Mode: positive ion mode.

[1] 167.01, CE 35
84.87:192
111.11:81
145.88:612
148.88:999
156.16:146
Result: Likely inorganic or metal-containing ion. Confidence 0.65. RT = 589 s

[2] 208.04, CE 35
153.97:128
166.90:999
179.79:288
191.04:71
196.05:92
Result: Likely inorganic or metal-containing ion. Confidence 0.65. RT = 593 s

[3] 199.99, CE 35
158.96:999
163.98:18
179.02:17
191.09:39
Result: Likely inorganic or metal-containing ion. Confidence 0.65. RT = 609 s

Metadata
Listed for the study as a whole: food metagenome, blank sample
Acquired on: LTQ-FT (Thermo Fisher Scientific)
Sample metadata: food: Liquid milk; organism: food metagenome
Study: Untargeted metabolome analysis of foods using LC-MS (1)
